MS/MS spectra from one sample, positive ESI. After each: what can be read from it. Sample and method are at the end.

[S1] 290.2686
Mz=55.0165; int=234 / Mz=55.0549; int=999; annotation=C4H7+
Mz=56.0492; int=511; annotation=C3H6N+ / Mz=57.0699; int=819; annotation=C4H9+
Mz=88.0866; int=499 / Mz=127.0523; int=178
Mz=129.0697; int=441 / Mz=181.0753; int=300
Mz=228.0930; int=179 / Mz=249.1224; int=179
Annotation: C16H36NO3+; most likely C16H35NO3 as [M+H]+. No structure assigned. Estimated probability 0.72. It comes off at 543 s.
Ranked candidates for C16H32O3 [M+NH4]+: hydroxyhexadecanoate, CCCCCCCCCCCCCCC(O)C(=O)O (0.17); 3-hydroxybutyl dodecanoate, CCCCCCCCCCCC(=O)OCCC(C)O (0.07); something else (0.76)

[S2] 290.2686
Mz=56.0497; int=791; annotation=C3H6N+ / Mz=65.0383; int=192; annotation=C5H5+
Mz=77.0387; int=191; annotation=C6H5+ / Mz=88.0748; int=999; annotation=C4H10NO+
Mz=107.0722; int=425 / Mz=120.9956; int=356
Mz=129.0726; int=141 / Mz=130.0642; int=316
Mz=236.1008; int=113
Annotation: Ion formula probably C16H36NO3+. Estimated probability 0.66. It comes off at 544 s.
Ranked candidates for C16H32O3 [M+NH4]+: 16-hydroxypalmitic acid, O=C(O)CCCCCCCCCCCCCCCO (0.30); something else (0.70)

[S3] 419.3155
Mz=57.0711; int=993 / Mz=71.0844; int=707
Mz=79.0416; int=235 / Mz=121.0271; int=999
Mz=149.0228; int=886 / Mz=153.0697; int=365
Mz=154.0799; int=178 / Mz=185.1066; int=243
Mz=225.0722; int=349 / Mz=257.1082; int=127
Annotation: Ion formula C26H43O4+; adduct and structure open. This scan alone may not settle the call. It comes off at 545 s.

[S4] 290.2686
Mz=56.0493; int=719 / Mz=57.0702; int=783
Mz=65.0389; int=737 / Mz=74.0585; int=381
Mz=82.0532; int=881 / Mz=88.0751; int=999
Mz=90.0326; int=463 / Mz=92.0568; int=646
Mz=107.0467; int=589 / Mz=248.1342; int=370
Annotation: Ion formula probably C16H36NO3+. It comes off at 546 s.

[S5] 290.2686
Mz=56.0497; int=346; annotation=C3H6N+ / Mz=58.0651; int=607; annotation=C3H8N+
Mz=86.0588; int=153 / Mz=88.0754; int=319; annotation=C4H10NO+
Mz=118.0860; int=180; annotation=C5H12NO2+ / Mz=122.0808; int=478; annotation=C4H12NO3+
Mz=235.1559; int=176 / Mz=242.2479; int=999; annotation=C15H32NO+
Mz=243.2504; int=298 / Mz=290.2686; int=534; annotation=precursor
Annotation: Tentatively N,N-bis(2-hydroxyethyl)dodecan-1-amine oxide, CCCCCCCCCCCC[N+]([O-])(CCO)CCO or a related isomer (C16H35NO3, [M+H]+). Likely class: Organonitrogen compounds. Estimated probability 0.50. It comes off at 547 s.
Ranked candidates for C16H35NO3 [M+H]+: N,N-bis(2-hydroxyethyl)dodecan-1-amine oxide, CCCCCCCCCCCC[N+]([O-])(CCO)CCO (0.29); something else (0.71)

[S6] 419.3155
Mz=57.0705; int=859; annotation=C4H9+ / Mz=71.0855; int=458; annotation=C5H11+
Mz=85.1010; int=140; annotation=C6H13+ / Mz=107.0860; int=136; annotation=C8H11+
Mz=109.0623; int=133 / Mz=136.9878; int=136
Mz=149.0234; int=999; annotation=C8H5O3+ / Mz=150.0277; int=153
Mz=160.0330; int=169 / Mz=262.0824; int=168
Annotation: Tentatively Diisononyl phthalate, CC(C)CCCCCCOC(=O)c1ccccc1C(=O)OCCCCCCC(C)C or a related isomer (C26H42O4, [M+H]+). Likely class: Benzene and substituted derivatives. This scan alone may not settle the call. Estimated probability 0.65. It comes off at 548 s.
Ranked candidates for C26H42O4 [M+H]+: Diisononyl phthalate, CC(C)CCCCCCOC(=O)c1ccccc1C(=O)OCCCCCCC(C)C (0.34); Bis(3,5,5-trimethylhexyl) phthalate, CC(CCOC(=O)c1ccccc1C(=O)OCCC(C)CC(C)(C)C)CC(C)(C)C (0.08); CC(C)CCCCCCCOC(=O)c1ccccc1C(=O)OCCCCCC(C)C (0.06); Dinonyl phthalate, CCCCCCCCCOC(=O)c1ccccc1C(=O)OCCCCCCCCC (0.03); bis(2,6-dimethylheptyl) benzene-1,2-dicarboxylate, CC(C)CCCC(C)COC(=O)c1ccccc1C(=O)OCC(C)CCCC(C)C (0.03); something else (0.46)

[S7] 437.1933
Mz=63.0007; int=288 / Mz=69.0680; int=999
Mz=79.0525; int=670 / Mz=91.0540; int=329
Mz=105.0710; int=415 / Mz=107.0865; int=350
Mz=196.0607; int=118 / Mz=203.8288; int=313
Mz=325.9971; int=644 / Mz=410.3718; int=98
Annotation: Ion formula probably C24H30NaO6+. This scan alone may not settle the call. Some main peaks are unassigned, so the spectrum may be mixed. It comes off at 549 s.

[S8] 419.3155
Mz=57.0702; int=404; annotation=C4H9+ / Mz=58.0762; int=68
Mz=71.0852; int=999; annotation=C5H11+ / Mz=72.0890; int=136
Mz=85.1006; int=304; annotation=C6H13+ / Mz=85.1192; int=80
Mz=86.1048; int=69 / Mz=149.0238; int=484; annotation=C8H5O3+
Mz=187.1492; int=69 / Mz=248.1257; int=68
Annotation: C26H43O4+; most likely C26H42O4 as [M+H]+. No structure assigned. Likely class: Benzene and substituted derivatives. This scan alone may not settle the call. Estimated probability 0.76. It comes off at 549 s.
Ranked candidates for C26H42O4 [M+H]+: Diisononyl phthalate, CC(C)CCCCCCOC(=O)c1ccccc1C(=O)OCCCCCCC(C)C (0.27); Octyl decyl phthalate, CCCCCCCCCCOC(=O)c1ccccc1C(=O)OCCCCCCCC (0.04); something else (0.69)

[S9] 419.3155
Mz=55.0551; int=290; annotation=C4H7+ / Mz=57.0698; int=999; annotation=C4H9+
Mz=71.0499; int=103; annotation=C4H7O+ / Mz=71.0863; int=605; annotation=C5H11+
Mz=121.0272; int=330 / Mz=149.0229; int=796; annotation=C8H5O3+
Mz=233.0044; int=135 / Mz=302.1659; int=149
Mz=330.1059; int=96 / Mz=362.1850; int=117
Annotation: Tentatively Diisononyl phthalate, CC(C)CCCCCCOC(=O)c1ccccc1C(=O)OCCCCCCC(C)C or a related isomer (C26H42O4, [M+H]+). Likely class: Benzene and substituted derivatives. This scan alone may not settle the call. Estimated probability 0.65. It comes off at 549 s.
Ranked candidates for C26H42O4 [M+H]+: Diisononyl phthalate, CC(C)CCCCCCOC(=O)c1ccccc1C(=O)OCCCCCCC(C)C (0.34); Bis(3,5,5-trimethylhexyl) phthalate, CC(CCOC(=O)c1ccccc1C(=O)OCCC(C)CC(C)(C)C)CC(C)(C)C (0.08); CC(C)CCCCCCCOC(=O)c1ccccc1C(=O)OCCCCCC(C)C (0.06); Dinonyl phthalate, CCCCCCCCCOC(=O)c1ccccc1C(=O)OCCCCCCCCC (0.03); bis(2,6-dimethylheptyl) benzene-1,2-dicarboxylate, CC(C)CCCC(C)COC(=O)c1ccccc1C(=O)OCC(C)CCCC(C)C (0.03); something else (0.46)

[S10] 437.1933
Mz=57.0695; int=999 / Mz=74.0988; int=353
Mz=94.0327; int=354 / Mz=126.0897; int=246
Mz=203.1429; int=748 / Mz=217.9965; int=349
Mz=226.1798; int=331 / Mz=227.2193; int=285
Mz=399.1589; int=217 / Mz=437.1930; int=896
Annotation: Ion formula probably C24H30NaO6+. This scan alone may not settle the call. It comes off at 550 s.

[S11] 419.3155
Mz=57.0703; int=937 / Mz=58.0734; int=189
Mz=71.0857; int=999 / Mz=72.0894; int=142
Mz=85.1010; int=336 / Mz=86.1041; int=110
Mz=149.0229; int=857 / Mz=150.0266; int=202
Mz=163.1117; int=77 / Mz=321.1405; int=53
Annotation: Candidate ion formulas, none certain: C26H43O4+, score 0.79. Top candidate: [M+H]+ of C26H42O4. Under C26H43O4+: peaks explained: 163.1117 C11H15O+, 149.0229 C8H5O3+, 85.1010 C6H13+, 71.0857 C5H11+, 57.0703 C4H9+. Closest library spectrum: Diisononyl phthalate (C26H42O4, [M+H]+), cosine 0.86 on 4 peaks; too weak to name it. It comes off at 550 s.

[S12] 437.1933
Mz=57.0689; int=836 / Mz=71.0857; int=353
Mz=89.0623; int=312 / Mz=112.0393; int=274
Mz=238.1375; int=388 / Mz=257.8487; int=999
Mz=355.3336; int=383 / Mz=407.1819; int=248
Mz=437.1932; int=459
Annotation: Ion formula probably C24H30NaO6+. This scan alone may not settle the call. It comes off at 551 s.

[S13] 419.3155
Mz=57.0705; int=999; annotation=C4H9+ / Mz=58.0741; int=263
Mz=85.1012; int=130; annotation=C6H13+ / Mz=93.0344; int=352; annotation=C6H5O+
Mz=121.0289; int=474; annotation=C7H5O2+ / Mz=122.0310; int=115
Mz=149.0230; int=831; annotation=C8H5O3+ / Mz=150.0262; int=255
Mz=185.0395; int=139 / Mz=186.0515; int=187
Annotation: C26H43O4+; most likely C26H42O4 as [M+H]+. No structure assigned. Likely class: Benzene and substituted derivatives. This scan alone may not settle the call. Estimated probability 0.82. It comes off at 552 s.
Ranked candidates for C26H42O4 [M+H]+: Diisononyl phthalate, CC(C)CCCCCCOC(=O)c1ccccc1C(=O)OCCCCCCC(C)C (0.10); Octyl decyl phthalate, CCCCCCCCCCOC(=O)c1ccccc1C(=O)OCCCCCCCC (0.07); Dinonyl phthalate, CCCCCCCCCOC(=O)c1ccccc1C(=O)OCCCCCCCCC (0.05); 2-(16-methylheptadecoxycarbonyl)benzoic acid, CC(C)CCCCCCCCCCCCCCCOC(=O)c1ccccc1C(=O)O (0.04); something else (0.74)

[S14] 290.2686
Mz=58.0280; int=272; annotation=C2H4NO+ / Mz=67.0529; int=350
Mz=74.0610; int=328; annotation=C3H8NO+ / Mz=77.0405; int=229
Mz=88.0766; int=999; annotation=C4H10NO+ / Mz=93.0689; int=445; annotation=C7H9+
Mz=106.0724; int=354 / Mz=141.0566; int=368
Mz=219.1206; int=369 / Mz=238.1185; int=240
Annotation: C16H36NO3+; most likely C16H35NO3 as [M+H]+. No structure assigned. Likely class: Organonitrogen compounds. This scan alone may not settle the call. Estimated probability 0.82. It comes off at 552 s.
Ranked candidates for C16H35NO3 [M+H]+: N,N-bis(2-hydroxyethyl)dodecan-1-amine oxide, CCCCCCCCCCCC[N+]([O-])(CCO)CCO (0.44); something else (0.56)

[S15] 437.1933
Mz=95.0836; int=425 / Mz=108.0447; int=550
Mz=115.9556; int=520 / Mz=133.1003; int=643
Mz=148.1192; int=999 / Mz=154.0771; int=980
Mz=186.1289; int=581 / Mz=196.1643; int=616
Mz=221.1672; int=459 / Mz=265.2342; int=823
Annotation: Ion formula probably C24H30NaO6+. This scan alone may not settle the call. Some main peaks are unassigned, so the spectrum may be mixed. It comes off at 556 s.

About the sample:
Sample origin: Tunicata
Acquired on: 6545 Q-TOF LC/MS
Preparation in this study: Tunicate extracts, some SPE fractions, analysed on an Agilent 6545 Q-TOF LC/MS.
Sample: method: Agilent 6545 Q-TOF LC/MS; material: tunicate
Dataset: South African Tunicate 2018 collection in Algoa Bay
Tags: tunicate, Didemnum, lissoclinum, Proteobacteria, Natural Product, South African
